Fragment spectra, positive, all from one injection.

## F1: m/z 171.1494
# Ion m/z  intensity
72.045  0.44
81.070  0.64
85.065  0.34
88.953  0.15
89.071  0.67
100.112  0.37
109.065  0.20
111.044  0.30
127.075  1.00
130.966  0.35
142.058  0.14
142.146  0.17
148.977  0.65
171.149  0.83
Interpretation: Ion formula probably C9H19N2O+. A better scan would help confirm this. Eluted at 84 s.

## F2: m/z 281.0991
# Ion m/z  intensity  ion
69.034  0.04  C4H5O+
71.050  0.04  C4H7O+
84.960  0.06
85.028  0.05  C4H5O2+
97.029  0.04  C5H5O2+
126.074  0.05
137.060  0.05
181.050  0.06  C9H9O4+
192.078  0.05  C11H12O3+•
200.919  0.06
225.204  0.04
259.049  0.16
263.089  0.05  C12H16NaO5+ (H2O lost)
281.099  1.00  precursor
Interpretation: Ion formula probably C12H18NaO6+. A better scan would help confirm this. Estimated probability 0.75. Eluted at 90 s.

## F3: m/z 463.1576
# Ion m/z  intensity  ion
71.049  0.06  C4H7O+
85.029  0.14  C4H5O2+
129.054  0.07  C6H9O3+
137.060  0.09
205.047  0.93  C9H10NaO4+
206.051  0.08
266.076  0.19  C11H15NaO6+•
267.083  0.04  C11H16NaO6+
463.157  1.00  precursor
Interpretation: [M+Na]+ of C21H28O10; best candidate, uncertain: COc1cc(C(O)C(CO)Oc2c(OC)cc(C(O)C(O)CO)cc2OC)ccc1O. Estimated probability 0.56. Eluted at 97 s.
Chance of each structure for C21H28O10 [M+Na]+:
  56% COc1cc(C(O)C(CO)Oc2c(OC)cc(C(O)C(O)CO)cc2OC)ccc1O
  44% not listed

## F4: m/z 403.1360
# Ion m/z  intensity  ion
74.903  0.02
85.028  0.02  C4H5O2+
137.060  0.02
139.038  0.02  C7H7O3+
140.068  0.03
161.059  0.03  C10H9O2+
175.037  0.02  C8H8NaO3+
177.053  0.02  C8H10NaO3+
181.049  0.02  C9H9O4+
205.045  0.03
207.065  0.25  C11H11O4+
223.059  0.03
225.075  0.03  C11H13O5+
403.134  1.00  precursor
Interpretation: Ion formula probably C19H24NaO8+. Estimated probability 0.80. Eluted at 108 s.

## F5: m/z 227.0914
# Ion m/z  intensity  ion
55.018  0.06  C3H3O+
73.029  0.45  C3H5O2+
123.044  0.12  C7H7O2+
140.047  0.45  C7H8O3+•
149.060  0.05  C9H9O2+ (C2H6O3 lost)
155.070  0.89  C8H11O3+ (C3H4O2 lost)
156.073  0.09
167.070  0.13  C9H11O3+ (C2H4O2 lost)
177.055  0.08  C10H9O3+ (CH6O2 lost)
181.049  1.00  C9H9O4+ (C2H6O lost)
182.053  0.11
209.081  0.31  C11H13O4+ (H2O lost)
210.084  0.05
227.092  0.23  precursor
Interpretation: Likely COc1cc(C(=O)CCO)cc(OC)c1O (C11H14O5, [M+H]+). Likely class: Organooxygen compounds. Estimated probability 0.72. Eluted at 117 s.
Chance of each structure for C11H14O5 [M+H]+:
  72% COc1cc(C(=O)CCO)cc(OC)c1O
  28% not listed

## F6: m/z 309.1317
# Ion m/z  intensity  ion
85.028  0.09  C4H5O2+
87.044  0.16  C4H7O2+
137.060  0.07
147.044  0.15  C9H7O2+
151.039  0.10  C8H7O3+
178.087  0.14
195.983  0.06
204.076  0.18  C10H13NaO3+•
213.993  0.05
225.081  0.06
274.092  0.07
277.105  0.56  C13H18NaO5+ (CH4O lost)
278.109  0.12
309.131  1.00  precursor
Interpretation: Ion formula probably C14H22NaO6+. Estimated probability 0.59. Eluted at 128 s.

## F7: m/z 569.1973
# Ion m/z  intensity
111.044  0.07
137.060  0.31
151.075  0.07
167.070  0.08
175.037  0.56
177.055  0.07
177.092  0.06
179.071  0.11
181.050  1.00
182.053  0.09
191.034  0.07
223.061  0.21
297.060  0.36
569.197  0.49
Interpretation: Ranked ion formulas (unconfirmed): C28H34NaO11+ (score 0.31, explains 86%). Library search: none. Eluted at 129 s.

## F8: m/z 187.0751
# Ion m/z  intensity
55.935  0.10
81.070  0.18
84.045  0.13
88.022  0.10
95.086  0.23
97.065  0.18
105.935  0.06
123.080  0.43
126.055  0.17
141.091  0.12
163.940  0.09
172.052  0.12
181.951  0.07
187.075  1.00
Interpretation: Ion formula probably C12H11O2+. Eluted at 130 s.

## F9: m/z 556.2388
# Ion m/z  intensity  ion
119.049  0.18  C8H7O+
131.049  0.51  C9H7O+
137.060  0.78
140.068  0.15
147.044  0.23  C9H7O2+
151.075  0.26  C9H11O2+
161.060  0.57  C10H9O2+
163.075  0.30  C10H11O2+
175.075  0.16  C11H11O2+
179.070  1.00  C10H11O3+
180.074  0.39
187.075  0.23  C12H11O2+
217.086  0.15  C13H13O3+
311.127  0.21
Interpretation: Tentatively COc1cc(C(OC2OC(CO)C(O)C(O)C2O)C(CO)Oc2ccc(C=CCO)cc2OC)ccc1O or a related isomer (C26H34O12, [M+NH4]+). Estimated probability 0.52. Eluted at 132 s.
Chance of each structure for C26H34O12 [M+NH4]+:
  30% Citrusin A, COc1cc(C=CCO)ccc1OC(CO)C(O)c1ccc(OC2OC(CO)C(O)C(O)C2O)c(OC)c1
  13% COc1ccc(C(OC2OC(CO)C(O)C(O)C2O)C(CO)Oc2ccc(C=CCO)cc2OC)cc1O
  11% COc1cc(C(OC2OC(CO)C(O)C(O)C2O)C(CO)Oc2ccc(C=CCO)cc2OC)ccc1O
  7% COc1cc(C(O)C(CO)Oc2ccc(C=CCOC3OC(CO)C(O)C(O)C3O)cc2OC)ccc1O
  7% COc1cc(C(O)C(COC2OC(CO)C(O)C(O)C2O)Oc2ccc(C=CCO)cc2OC)ccc1O
  32% not listed

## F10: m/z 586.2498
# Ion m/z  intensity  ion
93.034  0.12  C6H5O+
106.041  0.07
121.065  0.13  C8H9O+
125.060  0.07  C7H9O2+
149.060  0.37  C9H9O2+
150.063  0.04
153.091  0.14  C9H13O2+
161.060  0.11  C10H9O2+
177.055  0.30  C10H9O3+
181.086  0.28  C10H13O3+
191.070  0.15  C11H11O3+
193.086  0.07  C11H13O3+
209.081  1.00  C11H13O4+
210.084  0.11
Interpretation: Tentatively Citrusin B, COc1cc(C(O)C(CO)Oc2c(OC)cc(C=CCO)cc2OC)ccc1OC1OC(CO)C(O)C(O)C1O or a related isomer (C27H36O13, [M+NH4]+). Estimated probability 0.52. Eluted at 135 s.
Chance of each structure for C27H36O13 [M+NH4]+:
  30% Citrusin B, COc1cc(C(O)C(CO)Oc2c(OC)cc(C=CCO)cc2OC)ccc1OC1OC(CO)C(O)C(O)C1O
  11% Guaiacylglycerol beta-sinapyl ether 7-O-glucoside, COc1cc(C(OC2OC(CO)C(O)C(O)C2O)C(CO)Oc2c(OC)cc(C=CCO)cc2OC)ccc1O
  3% COc1cc(C(O)C(CO)Oc2c(OC)cc(C=CCOC3OC(CO)C(O)C(O)C3O)cc2OC)ccc1O
  56% not listed

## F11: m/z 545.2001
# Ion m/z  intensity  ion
137.060  1.00
138.063  0.08
140.068  0.17
151.039  0.07  C8H7O3+
545.200  0.59  precursor
Interpretation: Ion formula probably C28H33O11+. A better scan would help confirm this. Estimated probability 0.90. Eluted at 143 s.

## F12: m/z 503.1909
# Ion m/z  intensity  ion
85.029  0.18  C4H5O2+
137.060  1.00
140.068  0.32
161.060  0.15  C10H9O2+
175.037  0.16
175.076  0.24  C11H11O2+
187.076  0.11  C12H11O2+
199.075  0.09  C13H11O2+
205.047  0.20
251.107  0.15  C17H15O2+
279.102  0.14  C18H15O3+
306.106  0.14
311.126  0.28  C19H19O4+
503.189  0.47  precursor
Interpretation: [M+H-H2O]+ of C26H32O11; probably Dehydrodiconiferyl alcohol 4-O-beta-D-glucopyranoside, COc1cc(C2Oc3c(OC)cc(C=CCO)cc3C2CO)ccc1OC1OC(CO)C(O)C(O)C1O or a near isomer. Estimated probability 0.76. Eluted at 144 s.
Chance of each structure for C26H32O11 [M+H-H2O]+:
  25% Dehydrodiconiferyl alcohol 4-O-beta-D-glucopyranoside, COc1cc(C2Oc3c(OC)cc(C=CCO)cc3C2CO)ccc1OC1OC(CO)C(O)C(O)C1O
  75% not listed

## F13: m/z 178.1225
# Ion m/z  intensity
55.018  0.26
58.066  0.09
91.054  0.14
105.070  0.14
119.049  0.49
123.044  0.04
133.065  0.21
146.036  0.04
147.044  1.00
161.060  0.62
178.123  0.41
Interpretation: The ion is C11H16NO+. Eluted at 158 s.

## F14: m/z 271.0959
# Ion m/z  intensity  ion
91.054  0.09  C7H7+
119.049  0.11  C8H7O+
133.028  0.09  C8H5O2+
137.060  0.11
151.039  0.09  C8H7O3+
153.070  0.14  C12H9+
155.085  0.09  C12H11+
165.070  0.41  C13H9+
183.080  0.43  C13H11O+ (C3H4O3 lost)
193.064  0.12
211.075  0.42  C14H11O2+ (C2H4O2 lost)
212.080  0.10
221.059  0.14  C15H9O2+ (CH6O2 lost)
271.096  1.00  precursor
Interpretation: Tentatively COc1cc(C=Cc2ccc(O)c(C=O)c2)ccc1O or a related isomer (C16H14O4, [M+H]+). Likely class: Stilbenes. Estimated probability 0.50. Eluted at 160 s.
Chance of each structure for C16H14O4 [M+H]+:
  12% COc1cc(C=Cc2ccc(O)c(C=O)c2)ccc1O
  5% COc1cc(C=Cc2ccc(O)cc2)cc(C=O)c1O (in silico)
  83% not listed

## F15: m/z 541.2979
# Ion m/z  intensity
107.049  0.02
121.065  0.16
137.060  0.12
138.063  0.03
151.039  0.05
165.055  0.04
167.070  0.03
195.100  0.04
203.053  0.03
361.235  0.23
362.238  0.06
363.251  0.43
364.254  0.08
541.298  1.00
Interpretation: Losses from the precursor: C6H12O6 to 361.235. Fragments with one fitting formula: 121.065 C8H9O+. No formula scored well. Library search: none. Eluted at 171 s.

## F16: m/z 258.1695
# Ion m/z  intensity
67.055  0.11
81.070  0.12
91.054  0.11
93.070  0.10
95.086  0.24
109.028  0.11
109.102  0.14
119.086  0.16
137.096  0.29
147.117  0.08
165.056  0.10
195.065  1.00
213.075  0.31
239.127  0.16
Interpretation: The ion is C13H24NO4+. A better scan would help confirm this. Some main peaks are unassigned, so the spectrum may be mixed. Eluted at 172 s.

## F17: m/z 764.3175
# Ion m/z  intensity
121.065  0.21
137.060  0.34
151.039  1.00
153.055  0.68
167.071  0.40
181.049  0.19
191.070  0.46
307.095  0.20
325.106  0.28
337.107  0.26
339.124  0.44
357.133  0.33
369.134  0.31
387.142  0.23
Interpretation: Fragments with one fitting formula: 153.055 C8H9O3+. No formula scored well. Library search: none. Eluted at 173 s.

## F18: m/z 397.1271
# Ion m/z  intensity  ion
95.085  0.09  C7H11+
121.065  0.22  C8H9O+
133.101  0.08  C10H13+
137.059  0.49
140.068  0.09
202.060  1.00  C10H11NaO3+•
241.159  0.18  C17H21O+
260.089  0.08
299.162  0.23
315.157  0.08
317.175  0.27
345.169  0.21
363.180  0.22
397.125  0.99  precursor
Interpretation: Ion formula probably C20H22NaO7+. A better scan would help confirm this. Estimated probability 0.67. Eluted at 176 s.

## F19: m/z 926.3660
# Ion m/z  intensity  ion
95.049  0.05  C6H7O+
137.060  0.10
151.039  0.31  C8H7O3+
151.075  0.07  C9H11O2+
165.055  1.00  C9H9O3+
166.058  0.08
177.091  0.05  C11H13O2+
193.049  0.06  C10H9O4+
205.048  0.04
219.101  0.07  C13H15O3+
225.076  0.10  C11H13O5+
287.127  0.04
313.143  0.04
331.154  0.07  C19H23O5+
Interpretation: Tentatively CC=C1C(OC2OC(CO)C(O)C(O)C2O)OC=C(C(=O)OC)C1CC(=O)OCC1OC(Oc2ccc(C3Oc4c(OC)cc(CCCO)cc4C3CO)cc2OC)C(O)C(O)C1O or a related isomer (C43H56O21, [M+NH4]+). Estimated probability 0.50. Eluted at 178 s.
Chance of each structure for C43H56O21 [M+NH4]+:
  13% CC=C1C(OC2OC(CO)C(O)C(O)C2O)OC=C(C(=O)OC)C1CC(=O)OCC1OC(Oc2ccc(C3Oc4c(OC)cc(CCCO)cc4C3CO)cc2OC)C(O)C(O)C1O
  87% not listed

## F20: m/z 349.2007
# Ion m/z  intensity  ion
95.086  0.15  C7H11+
121.065  0.30  C8H9O+
225.164  0.28  C17H21+
243.174  0.45  C17H23O+
244.177  0.10
267.174  0.13  C19H23O+ (CH6O4 lost)
285.185  0.28  C19H25O2+ (CH2O2 + H2O lost)
289.179  1.00  C18H25O3+ (C2H4O2 lost)
290.183  0.28
303.194  0.22
313.179  0.10  C20H25O3+ (2 H2O lost)
331.189  0.38  C20H27O4+ (H2O lost)
332.192  0.11
349.201  0.52  precursor
Interpretation: The ion is C20H29O5+. A better scan would help confirm this. Estimated probability 0.95. Eluted at 183 s.

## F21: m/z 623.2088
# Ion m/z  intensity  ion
121.064  0.15  C8H9O+
137.060  0.14
175.036  0.33  C8H8NaO3+
181.049  0.17  C9H9O4+
205.047  0.71  C9H10NaO4+
206.050  0.28
219.063  0.10  C10H12NaO4+
225.076  0.09  C11H13O5+
385.125  0.22  C19H22NaO7+
399.141  0.19  C20H24NaO7+
426.126  0.15  C21H23NaO8+•
461.141  0.23  C21H26NaO10+
605.200  0.10  C31H34NaO11+ (H2O lost)
623.208  1.00  precursor
Interpretation: Ion formula probably C31H36NaO12+. Estimated probability 0.51. Eluted at 188 s.

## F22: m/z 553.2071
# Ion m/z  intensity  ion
121.065  0.31  C8H9O+
137.060  0.67
147.044  0.30  C9H7O2+
151.039  0.17  C8H7O3+
161.060  0.33  C10H9O2+
175.075  0.16  C11H11O2+
179.070  1.00  C10H11O3+
203.070  0.64  C12H11O3+
204.077  0.13
309.111  0.16  C19H17O4+
310.119  0.41  C19H18O4+•
327.122  0.52  C19H19O5+
328.129  0.40
340.131  0.13  C20H20O5+•
Interpretation: Ion formula probably C30H33O10+. Estimated probability 0.77. Eluted at 188 s.

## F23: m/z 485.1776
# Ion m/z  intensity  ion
91.927  0.02
93.070  0.02  C7H9+
107.085  0.02  C8H11+
109.101  0.02  C8H13+
121.065  0.16  C8H9O+
137.060  0.08
140.068  0.25
177.054  0.06  C10H9O3+
281.034  0.06
299.044  0.07
323.042  0.03
410.133  0.19  C21H23NaO7+•
411.137  0.07
485.178  1.00  precursor
Interpretation: C24H30NaO9+; most likely C24H30O9 as [M+Na]+. No structure assigned. Estimated probability 0.85. Eluted at 189 s.

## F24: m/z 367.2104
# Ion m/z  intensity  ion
121.065  0.18  C8H9O+
122.068  0.11
123.071  0.04
267.174  0.03  C19H23O+
277.179  0.03  C17H25O3+ (C3H6O3 lost)
285.184  0.07  C19H25O2+ (CH6O4 lost)
287.163  0.03  C18H23O3+ (C2H8O3 lost)
287.200  0.03  C19H27O2+ (CH4O4 lost)
303.194  0.06  C19H27O3+ (CH2O2 + H2O lost)
331.189  0.04  C20H27O4+ (2 H2O lost)
333.206  0.03
335.090  0.05
349.201  0.06  C20H29O5+ (H2O lost)
367.209  1.00  precursor
Interpretation: C20H31O6+; most likely C20H30O6 as [M+H]+. No structure assigned. A better scan would help confirm this. Estimated probability 0.82. Eluted at 189 s.

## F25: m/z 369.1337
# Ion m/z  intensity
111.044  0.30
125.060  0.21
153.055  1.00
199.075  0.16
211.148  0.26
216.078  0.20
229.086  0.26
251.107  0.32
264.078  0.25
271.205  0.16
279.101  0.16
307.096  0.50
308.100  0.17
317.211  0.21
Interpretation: Probably not a sample metabolite as such: calcium adduct ion, CaC15H25N2O6+. Estimated probability 0.51. Eluted at 192 s.

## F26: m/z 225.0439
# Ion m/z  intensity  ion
55.055  0.04
57.070  0.41  C4H9+
80.946  0.04
87.026  0.09  C4H7S+
89.042  0.16  C4H9S+
105.037  0.06  C4H9OS+
106.998  0.05  C3H7S2+
112.918  0.05
137.009  0.88  C4H9OS2+ (C4H8S lost)
138.012  0.04
168.981  1.00  C4H9OS3+ (C4H8 lost)
169.983  0.06
225.044  0.11  precursor
Interpretation: Ion formula probably C8H17OS3+. Estimated probability 0.68. Eluted at 203 s.
Chance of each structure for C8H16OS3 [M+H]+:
  8% CC1(C)CS(=O)CC(C)(C)SS1 (in silico)
  5% Foetisulfide A, CCC(C)SSCC=C[S+](C)[O-]
  4% CC1(C)CS(=O)C(C)(C)CSS1 (in silico)
  3% CC1(C)CSSCC(C)(C)S1=O (in silico)
  80% not listed

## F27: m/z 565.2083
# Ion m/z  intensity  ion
105.034  0.86  C7H5O+
107.049  0.60  C7H7O+
137.060  0.66
140.069  0.56
151.039  0.41  C8H7O3+
153.055  0.71  C8H9O3+
161.060  0.35  C10H9O2+
165.054  0.64  C9H9O3+
167.070  1.00  C9H11O3+
181.049  0.41  C9H9O4+
307.095  0.44  C19H15O4+
308.102  0.30
339.123  0.81  C20H19O5+
340.130  0.81  C20H20O5+•
Interpretation: Ion formula probably C31H33O10+. A better scan would help confirm this. Estimated probability 0.66. Eluted at 204 s.

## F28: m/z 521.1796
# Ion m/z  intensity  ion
107.049  0.11  C7H7O+
121.028  0.90  C7H5O2+
137.060  0.08
167.070  0.18  C9H11O3+
229.086  0.19  C14H13O3+
231.101  0.14  C14H15O3+
263.106  0.09  C18H15O2+
291.101  0.14  C19H15O3+
323.127  0.09  C20H19O4+
351.123  0.17  C21H19O5+
353.102  0.09  C20H17O6+
368.125  0.17  C21H20O6+•
383.149  1.00  C22H23O6+
384.152  0.26
Interpretation: C29H29O9+; most likely C29H28O9 as [M+H]+. No structure assigned. Estimated probability 0.71. Eluted at 204 s.

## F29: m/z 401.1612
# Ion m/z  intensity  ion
83.049  0.21  C5H7O+
107.049  0.24  C7H7O+
107.085  0.24  C8H11+
137.060  0.14
167.070  1.00  C9H11O3+
167.107  0.53  C10H15O2+
205.085  0.14  C12H13O3+
213.007  0.14
217.086  0.38  C13H13O3+
315.086  0.27  C17H15O6+ (C5H10O lost)
330.109  0.44  C18H18O6+•
331.114  0.18
351.122  0.14  C21H19O5+ (CH6O2 lost)
383.148  0.37  C22H23O6+ (H2O lost)
Interpretation: Likely syringaresinol, COc1cc(C2OCC3C(c4cc(OC)c(O)c(OC)c4)OCC23)cc(OC)c1O (C22H26O8, [M+H-H2O]+). Estimated probability 0.84. Eluted at 207 s.
Chance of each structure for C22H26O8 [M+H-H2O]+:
  84% syringaresinol, COc1cc(C2OCC3C(c4cc(OC)c(O)c(OC)c4)OCC23)cc(OC)c1O
  16% not listed

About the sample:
Organism: Mus musculus
Mass spectrometer: Q Exactive
Preparation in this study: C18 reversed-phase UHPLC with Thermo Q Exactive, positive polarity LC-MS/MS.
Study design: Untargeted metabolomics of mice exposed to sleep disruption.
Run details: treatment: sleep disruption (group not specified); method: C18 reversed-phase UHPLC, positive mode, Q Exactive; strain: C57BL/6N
Study: ONR MouseStudy
